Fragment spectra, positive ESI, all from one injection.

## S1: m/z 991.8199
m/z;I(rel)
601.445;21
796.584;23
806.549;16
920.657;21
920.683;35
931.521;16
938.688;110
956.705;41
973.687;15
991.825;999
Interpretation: Best ion formula, uncertain: C59H111N2O9+. This ion alone may not settle the call. Retention time: 6.5 min.

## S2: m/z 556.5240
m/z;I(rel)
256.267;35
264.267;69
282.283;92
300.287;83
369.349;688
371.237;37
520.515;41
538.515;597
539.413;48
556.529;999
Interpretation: Best ion formula, uncertain: C34H70NO4+. This spectrum alone may not be enough to confirm it. Retention time: 6.5 min.

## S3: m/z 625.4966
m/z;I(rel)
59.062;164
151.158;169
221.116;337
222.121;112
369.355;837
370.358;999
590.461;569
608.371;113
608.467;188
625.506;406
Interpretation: Best ion formula, uncertain: C40H66NO4+. What was isolated is the M+1 isotope of that ion. Estimated probability 0.64. Retention time: 6.7 min.

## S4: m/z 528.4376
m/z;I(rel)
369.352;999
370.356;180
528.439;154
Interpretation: Best ion formula, uncertain: C34H58NO3+. Estimated probability 0.54. Retention time: 7.1 min.
Assigned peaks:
  528.439: C34H58NO3+ (precursor)
  369.352: C27H45+

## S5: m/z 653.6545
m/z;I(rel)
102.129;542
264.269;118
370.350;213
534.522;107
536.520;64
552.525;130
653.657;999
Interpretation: Small ions: 102.129 C6H16N+. Candidate ion formulas, none certain: C41H85N2O3+ 0.27. Retention time: 7.2 min.

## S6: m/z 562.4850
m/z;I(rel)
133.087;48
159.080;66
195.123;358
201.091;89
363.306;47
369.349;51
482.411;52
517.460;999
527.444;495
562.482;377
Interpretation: Best ion formula, uncertain: C35H64NO4+. Estimated probability 0.76. Retention time: 7.2 min.
Assigned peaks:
  562.482: C35H64NO4+ (precursor)
  527.444: C35H59O3+ (loss of H2O + NH3)
  517.460: C34H61O3+ (loss of CH3NO)
  201.091: C13H13O2+
  159.080: C11H11O+
Chance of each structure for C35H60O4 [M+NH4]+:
  0.17 CC(C)CCCC1(C)C(CCC(C)C)CC2(CCC(C)C)C(=O)C1(C(=O)C(C)C)C(=O)C(CCC(C)C)=C2O
  0.83 something else

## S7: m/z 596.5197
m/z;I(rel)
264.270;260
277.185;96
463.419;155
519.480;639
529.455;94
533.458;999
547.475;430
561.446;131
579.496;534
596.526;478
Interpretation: Best ion formula, uncertain: C36H70NO5+. Estimated probability 0.81. Retention time: 7.3 min.
Assigned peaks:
  596.526: C36H70NO5+ (precursor)
  579.496: C36H67O5+ (loss of NH3)
  547.475: C35H63O4+ (loss of CH7NO)
  533.458: C34H61O4+ (loss of C2H9NO)
  519.480: C34H63O3+ (loss of C2H7NO2)
  264.270: C18H34N+

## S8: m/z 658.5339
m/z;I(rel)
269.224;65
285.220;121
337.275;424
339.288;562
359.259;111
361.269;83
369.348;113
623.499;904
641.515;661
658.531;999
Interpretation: Neutral losses: NH3 to 641.515, H2O + NH3 to 623.499. Candidate ion formulas, none certain: C36H72N3O7+ 0.22. Retention time: 7.3 min.

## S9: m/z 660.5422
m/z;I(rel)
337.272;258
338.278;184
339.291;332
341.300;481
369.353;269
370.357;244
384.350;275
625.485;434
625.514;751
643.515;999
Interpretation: Best ion formula, uncertain: C41H72NO5+. What was isolated is the M+2 isotope of that ion. Retention time: 7.4 min.

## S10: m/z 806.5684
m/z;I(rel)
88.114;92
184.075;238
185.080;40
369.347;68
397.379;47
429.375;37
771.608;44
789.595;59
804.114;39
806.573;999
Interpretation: Ion C46H81NO8P+, likely [M+H]+ of C46H80NO8P; structure open. Retention time: 7.5 min.

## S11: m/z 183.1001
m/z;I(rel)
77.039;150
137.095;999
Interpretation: Ion C10H15O3+, likely [M+H]+ of C10H14O3; structure open. A better scan would help confirm this. Estimated probability 0.80. Retention time: 7.5 min.
Assigned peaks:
  137.095: C9H13O+ (loss of CH2O2)
  77.039: C6H5+
Chance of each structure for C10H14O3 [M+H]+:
  0.18 spiro[1,3-dioxolane-2,5'-bicyclo[4.2.0]octane]-2'-one, O=C1CCC2(OCCO2)C2CCC12
  0.04 1-(3,4-dimethoxyphenyl)ethanol, COc1ccc(C(C)O)cc1OC
  0.78 something else

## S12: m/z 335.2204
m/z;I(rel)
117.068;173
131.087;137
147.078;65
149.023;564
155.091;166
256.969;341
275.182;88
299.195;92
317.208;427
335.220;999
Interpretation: Ion C20H31O4+, likely [M+H]+ of C20H30O4; structure open. Retention time: 7.5 min.

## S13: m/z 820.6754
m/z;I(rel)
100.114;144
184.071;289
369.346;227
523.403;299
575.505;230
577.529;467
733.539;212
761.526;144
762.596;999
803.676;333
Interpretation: Small ions: 100.114 C6H14N+. Retention time: 7.6 min.

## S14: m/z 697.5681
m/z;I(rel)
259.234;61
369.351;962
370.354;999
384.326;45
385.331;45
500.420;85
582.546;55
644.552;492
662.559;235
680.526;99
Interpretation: Candidate ion formulas, none certain: C40H77N2O7+ 0.12. Retention time: 7.7 min.

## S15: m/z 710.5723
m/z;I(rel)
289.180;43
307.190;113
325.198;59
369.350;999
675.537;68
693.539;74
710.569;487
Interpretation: Best ion formula, uncertain: C45H76NO5+. Estimated probability 0.68. Retention time: 7.7 min.
Assigned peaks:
  710.569: C45H76NO5+ (precursor)
  675.537: C45H71O4+ (loss of H2O + NH3)
  369.350: C27H45+
  325.198: C25H25+
  307.190: C18H27O4+
  289.180: C18H25O3+

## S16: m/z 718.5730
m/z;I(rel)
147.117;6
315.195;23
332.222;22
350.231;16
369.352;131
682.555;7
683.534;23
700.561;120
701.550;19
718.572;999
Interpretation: Best ion formula, uncertain: C47H76NO4+. This ion alone may not settle the call. Estimated probability 0.65. Retention time: 7.9 min.
Assigned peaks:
  718.572: C47H76NO4+ (precursor)
  701.550: C47H73O4+ (loss of NH3)
  682.555: C47H72NO2+ (loss of 2 H2O)
  369.352: C27H45+
  350.231: C20H32NO4+
  332.222: C20H30NO3+
  315.195: C20H27O3+
  147.117: C11H15+

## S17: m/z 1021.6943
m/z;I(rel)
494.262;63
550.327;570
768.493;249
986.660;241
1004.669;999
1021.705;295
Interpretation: Neutral losses: NH3 to 1004.669, H2O + NH3 to 986.660. Retention time: 8.0 min.

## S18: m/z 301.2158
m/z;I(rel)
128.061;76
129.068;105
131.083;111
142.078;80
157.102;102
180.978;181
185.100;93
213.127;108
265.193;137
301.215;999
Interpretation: Best ion formula, uncertain: C20H29O2+. Retention time: 8.0 min.

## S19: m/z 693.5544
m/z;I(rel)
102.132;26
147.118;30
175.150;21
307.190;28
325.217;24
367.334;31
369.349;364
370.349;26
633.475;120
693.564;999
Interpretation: Probably CE 20:5, C47H74O2, as [M+Na]+. A better scan would help confirm this. Estimated probability 0.76. Retention time: 8.1 min.
Assigned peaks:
  693.564: C47H74NaO2+ (precursor)
  175.150: C13H19+
  147.118: C11H15+

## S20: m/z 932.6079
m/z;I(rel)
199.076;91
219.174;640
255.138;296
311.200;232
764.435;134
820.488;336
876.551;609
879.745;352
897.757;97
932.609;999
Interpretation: Neutral losses: C4H8 to 876.551. Retention time: 8.1 min.

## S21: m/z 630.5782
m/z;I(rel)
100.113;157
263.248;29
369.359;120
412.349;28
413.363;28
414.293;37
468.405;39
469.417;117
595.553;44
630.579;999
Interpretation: The ion is C39H77NNaO3+. This ion alone may not settle the call. Retention time: 8.3 min.

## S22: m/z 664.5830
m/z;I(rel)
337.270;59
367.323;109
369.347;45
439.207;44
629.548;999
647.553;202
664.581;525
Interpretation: Neutral losses: H2O + NH3 to 629.548. Candidate ion formulas, none certain: C39H79NNaO5+ 0.10. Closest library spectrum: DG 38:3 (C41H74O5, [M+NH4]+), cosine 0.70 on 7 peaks; too weak to name it. Retention time: 8.3 min.

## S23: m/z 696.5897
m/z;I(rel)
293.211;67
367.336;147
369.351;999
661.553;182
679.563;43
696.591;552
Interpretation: Ion C45H78NO4+, likely [M+NH4]+ of C45H74O4; structure open. Estimated probability 0.97. Retention time: 8.3 min.
Assigned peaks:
  696.591: C45H78NO4+ (precursor)
  679.563: C45H75O4+ (loss of NH3)
  661.553: C45H73O3+ (loss of H2O + NH3)
  369.351: C27H45+
  367.336: C27H43+
  293.211: C18H29O3+

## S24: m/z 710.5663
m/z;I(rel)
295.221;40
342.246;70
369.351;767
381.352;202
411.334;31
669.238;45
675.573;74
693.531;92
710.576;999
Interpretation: Best ion formula, uncertain: C45H76NO5+. Estimated probability 0.57. Retention time: 8.4 min.
Assigned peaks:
  710.576: C45H76NO5+ (precursor)
  381.352: C28H45+
  369.351: C27H45+
  342.246: C22H32NO2+

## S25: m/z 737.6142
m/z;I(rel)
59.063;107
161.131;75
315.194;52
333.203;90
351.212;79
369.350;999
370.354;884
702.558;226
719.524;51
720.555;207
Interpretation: Best ion formula, uncertain: C47H81N2O4+. This ion alone may not settle the call. Estimated probability 0.77. Retention time: 8.4 min.
Assigned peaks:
  351.212: C27H27+
  315.194: C20H27O3+

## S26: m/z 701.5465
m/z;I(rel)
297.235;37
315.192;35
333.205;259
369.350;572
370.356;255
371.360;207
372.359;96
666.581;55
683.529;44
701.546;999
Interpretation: Best ion formula, uncertain: C47H73O4+. Estimated probability 0.58. Retention time: 8.5 min.
Assigned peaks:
  701.546: C47H73O4+ (precursor)
  369.350: C27H45+
  333.205: C20H29O4+
Chance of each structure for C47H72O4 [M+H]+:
  0.08 CCCCC1CCC(c2ccc(OC(=O)CCC(=O)OC3CCC4(C)C(=CCC5C4CCC4(C)C(C(C)CCCC(C)C)CCC54)C3)cc2)CC1
  0.07 CC(C)CCCC(C)C1CCC2C3CC=C4CC(OC(=O)CCCC=CCC5C=CC(=O)C5=CC=CCCCCCO)CCC4(C)C3CCC12C (in silico)
  0.85 something else

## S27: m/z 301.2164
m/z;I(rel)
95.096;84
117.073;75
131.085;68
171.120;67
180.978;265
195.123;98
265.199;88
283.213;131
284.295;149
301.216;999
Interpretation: Best ion formula, uncertain: C20H29O2+. Retention time: 8.6 min.

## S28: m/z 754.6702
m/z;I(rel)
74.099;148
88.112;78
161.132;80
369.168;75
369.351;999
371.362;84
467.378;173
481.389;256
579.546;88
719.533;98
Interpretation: Best ion formula, uncertain: C49H88NO4+. Estimated probability 0.59. Retention time: 8.6 min.
Assigned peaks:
  369.351: C27H45+
  161.132: C12H17+

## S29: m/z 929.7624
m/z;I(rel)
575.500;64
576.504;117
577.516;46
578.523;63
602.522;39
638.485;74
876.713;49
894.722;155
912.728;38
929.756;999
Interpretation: Best ion formula, uncertain: C57H102NO8+. What was isolated is the M+1 isotope of that ion. Estimated probability 0.69. Retention time: 8.7 min.

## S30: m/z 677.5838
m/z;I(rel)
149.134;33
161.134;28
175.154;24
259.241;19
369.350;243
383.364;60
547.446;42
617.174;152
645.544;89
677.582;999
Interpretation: Best ion formula, uncertain: C46H77O3+. Retention time: 8.7 min.

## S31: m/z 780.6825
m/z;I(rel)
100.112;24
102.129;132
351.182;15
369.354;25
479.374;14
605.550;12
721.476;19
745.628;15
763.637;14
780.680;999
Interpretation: Small ions: 102.129 C6H16N+, 100.112 C6H14N+. Retention time: 8.8 min.

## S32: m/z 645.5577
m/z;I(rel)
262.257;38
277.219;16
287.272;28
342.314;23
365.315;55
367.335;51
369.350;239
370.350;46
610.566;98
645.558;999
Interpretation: A weak lead: CE 18:4, C45H72O2, [M+H]+. Estimated probability 0.59. Retention time: 8.9 min.
Assigned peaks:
  645.558: C45H73O2+ (precursor)
  369.350: C27H45+
  367.335: C27H43+
  287.272: C21H35+

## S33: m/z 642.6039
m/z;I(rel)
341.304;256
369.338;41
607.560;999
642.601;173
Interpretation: The ion is C39H80NO5+. A better scan would help confirm this. Retention time: 8.9 min.

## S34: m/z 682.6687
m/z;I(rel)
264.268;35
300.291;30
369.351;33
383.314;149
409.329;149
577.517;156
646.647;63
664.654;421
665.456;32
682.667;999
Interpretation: The ion is C43H88NO4+. Retention time: 8.9 min.

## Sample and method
Source: Rattus norvegicus
Time: 52 weeks of diet
Genotype: low capacity runner
Treatment: caloric restriction 40%
Method: reversed phase LC-QTOF
Feeding state: Fast
Material: plasma
Project: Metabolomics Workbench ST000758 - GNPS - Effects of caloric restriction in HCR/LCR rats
